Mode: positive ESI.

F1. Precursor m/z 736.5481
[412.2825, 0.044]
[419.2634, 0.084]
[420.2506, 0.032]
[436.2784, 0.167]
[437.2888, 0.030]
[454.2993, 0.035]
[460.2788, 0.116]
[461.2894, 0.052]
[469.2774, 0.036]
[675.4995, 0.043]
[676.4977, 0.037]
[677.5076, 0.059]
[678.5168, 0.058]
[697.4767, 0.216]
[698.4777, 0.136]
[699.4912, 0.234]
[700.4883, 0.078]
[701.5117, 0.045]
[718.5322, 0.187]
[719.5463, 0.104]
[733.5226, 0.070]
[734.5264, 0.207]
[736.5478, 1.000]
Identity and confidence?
Ion formula probably C44H75NNaO6+. A better scan would help confirm this. It comes off at 10.1 min.

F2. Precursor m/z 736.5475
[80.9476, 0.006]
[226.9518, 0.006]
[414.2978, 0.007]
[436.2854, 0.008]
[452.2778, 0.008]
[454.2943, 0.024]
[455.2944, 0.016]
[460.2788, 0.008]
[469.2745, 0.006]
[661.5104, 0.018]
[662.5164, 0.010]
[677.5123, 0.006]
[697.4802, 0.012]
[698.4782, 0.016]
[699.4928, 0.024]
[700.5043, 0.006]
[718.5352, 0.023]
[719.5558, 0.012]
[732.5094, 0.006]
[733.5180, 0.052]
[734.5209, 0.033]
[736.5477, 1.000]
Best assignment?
Ion formula probably C44H75NNaO6+. A better scan would help confirm this. It comes off at 10.2 min.

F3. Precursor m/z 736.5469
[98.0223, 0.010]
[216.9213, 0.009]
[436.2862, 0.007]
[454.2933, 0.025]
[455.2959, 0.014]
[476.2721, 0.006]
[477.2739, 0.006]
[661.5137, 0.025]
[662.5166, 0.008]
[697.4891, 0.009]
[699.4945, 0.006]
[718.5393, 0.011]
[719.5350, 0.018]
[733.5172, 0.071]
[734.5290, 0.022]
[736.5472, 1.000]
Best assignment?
Likely formula C44H75NO6 ([M+Na]+, ion C44H75NNaO6+). It comes off at 10.2 min.

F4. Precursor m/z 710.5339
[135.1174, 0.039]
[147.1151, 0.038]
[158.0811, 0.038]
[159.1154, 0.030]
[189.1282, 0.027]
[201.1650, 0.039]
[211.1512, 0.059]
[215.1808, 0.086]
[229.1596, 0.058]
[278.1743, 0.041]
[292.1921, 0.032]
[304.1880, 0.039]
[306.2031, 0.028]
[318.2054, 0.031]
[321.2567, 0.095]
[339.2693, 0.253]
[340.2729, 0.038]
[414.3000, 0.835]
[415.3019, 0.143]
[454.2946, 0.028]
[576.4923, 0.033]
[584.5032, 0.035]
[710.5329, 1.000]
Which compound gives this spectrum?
Likely formula C42H73NO6 ([M+Na]+, ion C42H73NNaO6+). Likely class: Steroids and steroid derivatives. This ion alone may not settle the call. Confidence 0.89. It comes off at 10.2 min.
Assigned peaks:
m/z 710.5329 C42H73NNaO6+ precursor
m/z 339.2693 C24H35O+
m/z 304.1880 C16H27NNaO3+
m/z 278.1743 C16H24NO3+
m/z 229.1596 C16H21O+
m/z 158.0811 C7H12NO3+
m/z 135.1174 C10H15+

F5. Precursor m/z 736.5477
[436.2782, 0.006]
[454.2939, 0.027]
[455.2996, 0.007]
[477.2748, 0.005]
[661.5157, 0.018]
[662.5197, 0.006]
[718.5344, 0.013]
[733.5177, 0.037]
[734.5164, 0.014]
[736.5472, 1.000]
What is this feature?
Likely formula C44H75NO6 ([M+Na]+, ion C44H75NNaO6+). It comes off at 10.2 min.

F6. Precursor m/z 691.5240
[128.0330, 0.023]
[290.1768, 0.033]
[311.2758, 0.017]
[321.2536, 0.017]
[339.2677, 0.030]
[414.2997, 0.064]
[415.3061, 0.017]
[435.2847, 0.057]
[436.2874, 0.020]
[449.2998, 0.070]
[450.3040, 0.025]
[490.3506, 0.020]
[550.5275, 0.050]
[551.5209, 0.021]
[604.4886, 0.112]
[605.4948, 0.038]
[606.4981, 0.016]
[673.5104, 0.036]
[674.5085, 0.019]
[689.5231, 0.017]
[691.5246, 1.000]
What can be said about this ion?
Likely formula C38H72N2O7 ([M+Na]+, ion C38H72N2NaO7+). This ion alone may not settle the call. Confidence 0.73. It comes off at 10.3 min.
Assigned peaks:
m/z 673.5104 C38H70N2NaO6+
m/z 604.4886 C35H67NNaO5+
m/z 490.3506 C27H49NNaO5+
m/z 449.2998 C23H42N2NaO5+
m/z 435.2847 C22H40N2NaO5+
m/z 415.3061 C23H43O6+
m/z 414.2997 C24H41NNaO3+
m/z 339.2677 C24H35O+

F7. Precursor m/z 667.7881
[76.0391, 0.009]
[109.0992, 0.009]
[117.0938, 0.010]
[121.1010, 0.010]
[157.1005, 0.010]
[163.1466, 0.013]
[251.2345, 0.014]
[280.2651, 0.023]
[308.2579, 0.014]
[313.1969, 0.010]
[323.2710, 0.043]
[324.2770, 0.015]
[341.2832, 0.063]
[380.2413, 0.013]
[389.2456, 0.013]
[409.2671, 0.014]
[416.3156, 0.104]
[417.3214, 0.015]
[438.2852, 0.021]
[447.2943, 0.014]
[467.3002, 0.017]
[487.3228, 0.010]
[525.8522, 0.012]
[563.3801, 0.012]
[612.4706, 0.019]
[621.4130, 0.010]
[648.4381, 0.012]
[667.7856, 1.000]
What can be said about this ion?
Reads as inorganic or metal-containing ion. A better scan would help confirm this. Confidence 0.78. It comes off at 10.4 min.

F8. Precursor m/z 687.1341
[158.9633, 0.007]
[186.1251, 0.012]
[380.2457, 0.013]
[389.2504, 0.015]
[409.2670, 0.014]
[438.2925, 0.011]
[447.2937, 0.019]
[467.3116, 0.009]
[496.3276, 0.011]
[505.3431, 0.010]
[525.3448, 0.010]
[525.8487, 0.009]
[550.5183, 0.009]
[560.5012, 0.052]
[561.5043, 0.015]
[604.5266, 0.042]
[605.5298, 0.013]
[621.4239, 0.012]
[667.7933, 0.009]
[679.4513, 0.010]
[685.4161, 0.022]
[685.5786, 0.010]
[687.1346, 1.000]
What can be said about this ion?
Reads as inorganic or metal-containing ion. A better scan would help confirm this. Confidence 0.76. It comes off at 10.6 min.

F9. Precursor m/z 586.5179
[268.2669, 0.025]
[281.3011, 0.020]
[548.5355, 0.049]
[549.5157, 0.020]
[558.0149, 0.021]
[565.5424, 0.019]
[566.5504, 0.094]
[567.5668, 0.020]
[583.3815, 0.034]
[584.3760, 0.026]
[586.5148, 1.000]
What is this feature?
The ion is C36H69NNaO3+. This ion alone may not settle the call. It comes off at 10.6 min.

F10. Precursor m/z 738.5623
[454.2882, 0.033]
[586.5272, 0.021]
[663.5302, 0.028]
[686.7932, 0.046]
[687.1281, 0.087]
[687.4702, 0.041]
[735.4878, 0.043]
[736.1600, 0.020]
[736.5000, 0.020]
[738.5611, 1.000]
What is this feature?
Ion formula probably C44H77NNaO6+. This ion alone may not settle the call. It comes off at 10.7 min.

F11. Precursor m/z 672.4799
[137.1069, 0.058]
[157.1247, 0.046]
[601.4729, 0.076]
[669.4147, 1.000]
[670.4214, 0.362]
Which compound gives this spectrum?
Ion formula probably C38H67NNaO7+. This ion alone may not settle the call. Some main peaks are unassigned, so the spectrum may be mixed. It comes off at 10.7 min.

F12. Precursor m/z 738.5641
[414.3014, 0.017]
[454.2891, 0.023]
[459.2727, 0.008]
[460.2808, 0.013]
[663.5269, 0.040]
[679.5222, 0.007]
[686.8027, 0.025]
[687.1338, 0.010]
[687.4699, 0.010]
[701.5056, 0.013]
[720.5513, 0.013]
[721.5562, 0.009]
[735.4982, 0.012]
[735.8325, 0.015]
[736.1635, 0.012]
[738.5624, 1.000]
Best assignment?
Ion formula probably C44H77NNaO6+. This ion alone may not settle the call. It comes off at 10.7 min.

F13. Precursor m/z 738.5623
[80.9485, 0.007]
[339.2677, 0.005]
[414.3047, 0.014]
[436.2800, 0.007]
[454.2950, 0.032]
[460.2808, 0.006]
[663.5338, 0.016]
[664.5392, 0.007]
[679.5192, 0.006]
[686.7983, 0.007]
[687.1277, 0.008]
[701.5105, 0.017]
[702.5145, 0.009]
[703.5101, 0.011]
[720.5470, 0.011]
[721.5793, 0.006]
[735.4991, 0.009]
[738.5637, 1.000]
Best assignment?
Ion formula probably C44H77NNaO6+. This ion alone may not settle the call. It comes off at 10.7 min.

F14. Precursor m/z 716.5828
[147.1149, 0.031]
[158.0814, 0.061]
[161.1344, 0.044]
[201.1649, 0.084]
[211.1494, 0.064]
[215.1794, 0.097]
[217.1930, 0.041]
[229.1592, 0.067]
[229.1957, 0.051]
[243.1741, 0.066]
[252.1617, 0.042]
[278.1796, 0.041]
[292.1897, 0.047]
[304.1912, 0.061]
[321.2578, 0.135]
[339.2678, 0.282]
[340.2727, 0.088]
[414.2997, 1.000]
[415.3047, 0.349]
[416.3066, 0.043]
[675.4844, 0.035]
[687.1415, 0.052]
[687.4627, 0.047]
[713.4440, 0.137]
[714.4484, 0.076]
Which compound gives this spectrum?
[M+H]+ of C44H77NO6; a weak lead is CCCCCCCCCCCCCCCCCC(=O)OC1CCC2(C)C(CCC3C2CC(O)C2(C)C(C(C)CCC(=O)NCC(=O)O)CCC32)C1 or something close to it. Likely class: Steroids and steroid derivatives. Confidence 0.61. It comes off at 10.8 min.
Assigned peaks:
m/z 414.2997 C26H40NO3+
m/z 339.2678 C24H35O+
m/z 321.2578 C24H33+
m/z 304.1912 C18H26NO3+
m/z 292.1897 C17H26NO3+
m/z 243.1741 C17H23O+
m/z 229.1957 C17H25+
m/z 229.1592 C16H21O+
m/z 215.1794 C16H23+
m/z 158.0814 C7H12NO3+
Candidates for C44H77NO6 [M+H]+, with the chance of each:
61% CCCCCCCCCCCCCCCCCC(=O)OC1CCC2(C)C(CCC3C2CC(O)C2(C)C(C(C)CCC(=O)NCC(=O)O)CCC32)C1
39% not listed

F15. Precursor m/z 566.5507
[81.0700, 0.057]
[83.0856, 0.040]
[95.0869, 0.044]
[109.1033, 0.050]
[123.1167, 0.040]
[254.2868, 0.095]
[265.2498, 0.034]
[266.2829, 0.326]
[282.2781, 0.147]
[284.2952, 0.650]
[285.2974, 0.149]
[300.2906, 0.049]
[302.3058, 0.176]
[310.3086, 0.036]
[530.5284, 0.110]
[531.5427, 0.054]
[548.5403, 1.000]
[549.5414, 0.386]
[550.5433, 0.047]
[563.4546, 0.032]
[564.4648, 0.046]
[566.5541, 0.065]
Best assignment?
A weak lead: Cer 36:1;O2, C36H71NO3, [M+H]+. Confidence 0.57. It comes off at 10.9 min.
Assigned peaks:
m/z 566.5541 C36H72NO3+ precursor
m/z 548.5403 C36H70NO2+
m/z 530.5284 C36H68NO+
m/z 302.3058 C18H40NO2+
m/z 300.2906 C18H38NO2+
m/z 284.2952 C18H38NO+
m/z 282.2781 C18H36NO+
m/z 266.2829 C18H36N+
m/z 123.1167 C9H15+
m/z 81.0700 C6H9+

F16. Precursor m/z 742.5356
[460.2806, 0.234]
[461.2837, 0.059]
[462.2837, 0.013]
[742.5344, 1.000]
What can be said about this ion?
Ion formula probably C46H73NNaO5+. This ion alone may not settle the call. Confidence 0.53. It comes off at 11.0 min.
Assigned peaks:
m/z 742.5344 C46H73NNaO5+ precursor
m/z 460.2806 C28H39NNaO3+

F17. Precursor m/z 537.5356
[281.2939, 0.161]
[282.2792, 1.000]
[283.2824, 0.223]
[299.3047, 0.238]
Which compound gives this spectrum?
[M+H]+ of C34H68N2O2; a weak lead is N-[2-(hexadecanoylamino)ethyl]hexadecanamide, CCCCCCCCCCCCCCCC(=O)NCCNC(=O)CCCCCCCCCCCCCCC or something close to it. Likely class: Fatty Acyls. Confidence 0.68. It comes off at 11.3 min.
Assigned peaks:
m/z 299.3047 C18H39N2O+
m/z 282.2792 C18H36NO+
m/z 281.2939 C18H37N2+
Candidates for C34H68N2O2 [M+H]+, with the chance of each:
68% N-[2-(hexadecanoylamino)ethyl]hexadecanamide, CCCCCCCCCCCCCCCC(=O)NCCNC(=O)CCCCCCCCCCCCCCC
32% not listed

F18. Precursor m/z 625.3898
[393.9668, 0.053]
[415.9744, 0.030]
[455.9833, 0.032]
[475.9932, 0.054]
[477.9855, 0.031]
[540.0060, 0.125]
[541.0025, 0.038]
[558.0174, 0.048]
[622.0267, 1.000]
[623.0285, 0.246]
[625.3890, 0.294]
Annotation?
The ion is C32H58NaO10+. This ion alone may not settle the call. Some main peaks are unassigned, so the spectrum may be mixed. It comes off at 11.6 min.

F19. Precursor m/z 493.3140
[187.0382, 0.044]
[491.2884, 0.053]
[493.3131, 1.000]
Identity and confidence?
The ion is C26H46NaO7+. This ion alone may not settle the call. It comes off at 11.7 min.

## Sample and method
Organism or sample type: Homo sapiens
MS platform: maXis
Preparation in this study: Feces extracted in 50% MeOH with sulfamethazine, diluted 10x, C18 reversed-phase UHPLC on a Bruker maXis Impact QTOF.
Run details: treatment: with buffer; method: C18 RP-UHPLC, Bruker maXis Impact; material: feces; extract: 50% methanol; clinical group: HIV infection with opioid and methamphetamine addiction
Study: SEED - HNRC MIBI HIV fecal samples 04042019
